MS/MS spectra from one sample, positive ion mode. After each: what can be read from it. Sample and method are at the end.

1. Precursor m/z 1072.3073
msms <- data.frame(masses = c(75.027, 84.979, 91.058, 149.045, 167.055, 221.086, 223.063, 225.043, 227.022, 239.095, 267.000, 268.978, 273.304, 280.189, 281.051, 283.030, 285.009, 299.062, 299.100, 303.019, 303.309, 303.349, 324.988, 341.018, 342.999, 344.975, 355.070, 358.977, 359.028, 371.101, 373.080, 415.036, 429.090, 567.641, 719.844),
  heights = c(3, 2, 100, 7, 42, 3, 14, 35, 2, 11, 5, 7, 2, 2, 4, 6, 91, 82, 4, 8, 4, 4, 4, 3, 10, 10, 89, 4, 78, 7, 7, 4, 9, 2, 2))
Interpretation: Reads as siloxane background ion. Confidence 0.95. Elutes at 12.2 min.

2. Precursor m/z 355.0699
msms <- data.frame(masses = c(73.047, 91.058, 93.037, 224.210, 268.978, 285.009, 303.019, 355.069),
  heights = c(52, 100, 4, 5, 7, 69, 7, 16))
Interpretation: Reads as siloxane background ion. Confidence 0.95. Elutes at 11.3 min.

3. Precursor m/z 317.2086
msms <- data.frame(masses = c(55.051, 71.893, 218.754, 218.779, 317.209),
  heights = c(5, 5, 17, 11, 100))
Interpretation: Composition C18H30NaO3+; not identified further. This ion alone may not settle the call. Elutes at 11.7 min.

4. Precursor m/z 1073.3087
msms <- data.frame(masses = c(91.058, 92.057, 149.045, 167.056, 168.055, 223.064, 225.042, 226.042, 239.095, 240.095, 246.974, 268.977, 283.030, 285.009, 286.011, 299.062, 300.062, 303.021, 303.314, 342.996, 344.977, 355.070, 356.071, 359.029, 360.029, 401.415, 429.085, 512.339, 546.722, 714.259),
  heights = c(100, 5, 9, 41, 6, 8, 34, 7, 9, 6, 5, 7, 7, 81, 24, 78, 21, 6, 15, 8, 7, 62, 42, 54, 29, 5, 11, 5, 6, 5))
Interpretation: Reads as siloxane background ion. Confidence 0.95. Elutes at 11.9 min.

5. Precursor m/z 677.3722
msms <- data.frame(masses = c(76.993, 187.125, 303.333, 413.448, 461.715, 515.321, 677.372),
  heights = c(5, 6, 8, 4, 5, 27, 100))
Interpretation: Ion formula probably C31H58NaO14+. Elutes at 11.2 min.

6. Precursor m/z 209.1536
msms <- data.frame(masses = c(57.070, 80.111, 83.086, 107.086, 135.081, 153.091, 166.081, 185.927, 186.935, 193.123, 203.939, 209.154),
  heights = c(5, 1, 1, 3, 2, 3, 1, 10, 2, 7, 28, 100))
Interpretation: Reads as inorganic or metal-containing ion. Confidence 0.80. Elutes at 10.5 min.

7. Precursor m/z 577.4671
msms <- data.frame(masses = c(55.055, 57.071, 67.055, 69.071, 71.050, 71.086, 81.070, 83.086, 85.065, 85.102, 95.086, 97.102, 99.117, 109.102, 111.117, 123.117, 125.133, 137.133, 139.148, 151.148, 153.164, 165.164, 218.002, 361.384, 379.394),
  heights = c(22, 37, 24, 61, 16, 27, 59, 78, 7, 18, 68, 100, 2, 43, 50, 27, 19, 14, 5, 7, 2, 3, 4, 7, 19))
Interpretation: Likely CC(O)CCCCCCCCCCCCCCCCCCCCCC(O)CCOC1OC(CO)C(O)C(O)C1O or a close isomer (C32H64O8, [M+H]+). Confidence 0.79. Elutes at 12.3 min.
Peak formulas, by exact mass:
55.055 = C4H7+
57.071 = C4H9+
67.055 = C5H7+
69.071 = C5H9+
71.050 = C4H7O+
71.086 = C5H11+
81.070 = C6H9+
83.086 = C6H11+
85.065 = C5H9O+
85.102 = C6H13+
95.086 = C7H11+
97.102 = C7H13+
109.102 = C8H13+
111.117 = C8H15+
123.117 = C9H15+
125.133 = C9H17+
137.133 = C10H17+
139.148 = C10H19+
151.148 = C11H19+
379.394 = C26H51O+
Possible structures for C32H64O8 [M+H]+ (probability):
CC(O)CCCCCCCCCCCCCCCCCCCCCC(O)CCOC1OC(CO)C(O)C(O)C1O 0.48
none of these 0.52

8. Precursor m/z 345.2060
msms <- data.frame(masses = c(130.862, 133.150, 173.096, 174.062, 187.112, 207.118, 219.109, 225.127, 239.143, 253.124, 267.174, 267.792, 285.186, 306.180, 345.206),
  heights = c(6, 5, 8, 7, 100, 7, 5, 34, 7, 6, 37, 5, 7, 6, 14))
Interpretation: Likely formula C21H28O4 ([M+H]+, ion C21H29O4+). Confidence 0.89. Elutes at 11.0 min.
Peak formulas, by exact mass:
173.096 = C12H13O+
187.112 = C13H15O+
225.127 = C16H17O+
239.143 = C17H19O+
267.174 = C19H23O+
285.186 = C19H25O2+
345.206 = precursor
Possible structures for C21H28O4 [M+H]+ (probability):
COC(=O)C1(C)CCCC2(C)c3ccc(C(C)C)cc3C(=O)C(O)C12 0.13
Methyl 15-hydroxy-7-oxodehydroabietate, COC(=O)C1(C)CCCC2(C)c3ccc(C(C)(C)O)cc3C(=O)CC12 0.06
none of these 0.81

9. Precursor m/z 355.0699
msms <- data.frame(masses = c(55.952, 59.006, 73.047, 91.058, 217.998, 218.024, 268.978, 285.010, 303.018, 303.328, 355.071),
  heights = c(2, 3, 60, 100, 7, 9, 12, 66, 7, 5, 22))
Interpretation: Reads as siloxane background ion. Confidence 0.95. Elutes at 10.9 min.

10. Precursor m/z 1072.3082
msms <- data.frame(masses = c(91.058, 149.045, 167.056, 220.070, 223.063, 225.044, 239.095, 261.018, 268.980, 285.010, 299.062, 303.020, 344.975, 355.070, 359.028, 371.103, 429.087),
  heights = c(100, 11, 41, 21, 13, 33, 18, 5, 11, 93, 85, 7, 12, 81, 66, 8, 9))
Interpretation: Reads as siloxane background ion. Confidence 0.95. Elutes at 10.9 min.

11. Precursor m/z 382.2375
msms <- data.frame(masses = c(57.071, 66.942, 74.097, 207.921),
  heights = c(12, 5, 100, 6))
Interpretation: Ion formula probably C24H32NO3+. Confidence 0.73. Elutes at 11.2 min.
Peak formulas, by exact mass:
57.071 = C4H9+
74.097 = C4H12N+

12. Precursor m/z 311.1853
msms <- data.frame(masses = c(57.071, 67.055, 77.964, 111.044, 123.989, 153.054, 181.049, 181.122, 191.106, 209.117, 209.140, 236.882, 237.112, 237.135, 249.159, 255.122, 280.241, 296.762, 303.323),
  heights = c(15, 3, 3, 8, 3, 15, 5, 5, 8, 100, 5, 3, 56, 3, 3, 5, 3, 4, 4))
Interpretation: Likely formula C17H26O5 ([M+H]+, ion C17H27O5+). Confidence 0.81. Elutes at 10.5 min.
Peak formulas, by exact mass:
57.071 = C4H9+
111.044 = C6H7O2+
153.054 = C8H9O3+
181.122 = C11H17O2+
191.106 = C12H15O2+
209.117 = C12H17O3+
237.112 = C13H17O4+

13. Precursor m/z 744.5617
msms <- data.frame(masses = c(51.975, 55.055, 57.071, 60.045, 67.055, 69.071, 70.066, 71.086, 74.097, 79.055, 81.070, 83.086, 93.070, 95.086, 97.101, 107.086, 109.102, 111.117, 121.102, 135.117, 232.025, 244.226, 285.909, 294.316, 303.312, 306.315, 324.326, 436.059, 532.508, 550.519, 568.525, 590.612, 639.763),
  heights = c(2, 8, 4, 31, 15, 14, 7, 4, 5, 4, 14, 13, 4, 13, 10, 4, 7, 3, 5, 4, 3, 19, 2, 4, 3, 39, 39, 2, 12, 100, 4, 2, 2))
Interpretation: Likely formula C41H77NO10 ([M+H]+, ion C41H78NO10+). Confidence 0.92. Elutes at 12.2 min.
Peak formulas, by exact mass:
55.055 = C4H7+
57.071 = C4H9+
60.045 = C2H6NO+
67.055 = C5H7+
69.071 = C5H9+
70.066 = C4H8N+
74.097 = C4H12N+
79.055 = C6H7+
81.070 = C6H9+
83.086 = C6H11+
93.070 = C7H9+
95.086 = C7H11+
97.101 = C7H13+
109.102 = C8H13+
121.102 = C9H13+
135.117 = C10H15+
324.326 = C21H42NO+
532.508 = C35H66NO2+
550.519 = C35H68NO3+
Possible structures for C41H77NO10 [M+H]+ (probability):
CCCCCCCCCCCCC(O)C(=O)NC(COC1OC(C(=O)O)C(O)C(O)C1O)C(O)CCCCCCCCCC1CC1CCCCCC 0.30
none of these 0.70

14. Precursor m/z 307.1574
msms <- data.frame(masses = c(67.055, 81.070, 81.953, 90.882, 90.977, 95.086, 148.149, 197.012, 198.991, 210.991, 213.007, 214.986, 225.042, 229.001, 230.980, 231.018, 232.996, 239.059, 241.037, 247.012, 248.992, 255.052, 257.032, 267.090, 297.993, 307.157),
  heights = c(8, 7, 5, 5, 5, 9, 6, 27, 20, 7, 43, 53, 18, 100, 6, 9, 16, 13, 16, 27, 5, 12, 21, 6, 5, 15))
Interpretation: By mass alone: 95.086 C7H11+, 81.070 C6H9+, 67.055 C5H7+. Elutes at 12.0 min.

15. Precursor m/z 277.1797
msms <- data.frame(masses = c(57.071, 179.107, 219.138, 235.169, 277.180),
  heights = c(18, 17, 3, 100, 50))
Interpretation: [M+H]+ of C17H24O3; a weak lead is (2,6-ditert-butyl-4-formylphenyl) acetate, CC(=O)Oc1c(C(C)(C)C)cc(C=O)cc1C(C)(C)C or something close to it. Confidence 0.51. Elutes at 10.3 min.
Peak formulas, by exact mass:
57.071 = C4H9+
179.107 = C11H15O2+
235.169 = C15H23O2+
277.180 = precursor
Possible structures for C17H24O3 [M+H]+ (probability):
(2,6-ditert-butyl-4-formylphenyl) acetate, CC(=O)Oc1c(C(C)(C)C)cc(C=O)cc1C(C)(C)C 0.23
(2,4-ditert-butyl-6-formylphenyl) acetate, CC(=O)Oc1c(C=O)cc(C(C)(C)C)cc1C(C)(C)C 0.05
(3,6-ditert-butyl-2-formylphenyl) acetate, CC(=O)Oc1c(C(C)(C)C)ccc(C(C)(C)C)c1C=O 0.03
CC(=O)OC=C1C=C(C(C)(C)C)C(=O)C(C(C)(C)C)=C1 0.03
none of these 0.66

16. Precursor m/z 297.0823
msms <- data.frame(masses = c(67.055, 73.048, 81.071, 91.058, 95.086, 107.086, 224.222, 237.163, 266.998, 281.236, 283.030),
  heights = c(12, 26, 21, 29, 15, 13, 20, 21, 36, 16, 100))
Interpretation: By mass alone: 95.086 C7H11+. Elutes at 11.0 min.

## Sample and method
Source: Nodularia sphaerocarpa PCC 7804
Acquired on: Q Exactive HF
Preparation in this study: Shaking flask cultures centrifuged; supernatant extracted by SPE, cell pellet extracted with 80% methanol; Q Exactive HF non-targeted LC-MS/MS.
Setting: shaking flask culture
Material: culture supernatant
Extract: solid phase extraction
Dataset: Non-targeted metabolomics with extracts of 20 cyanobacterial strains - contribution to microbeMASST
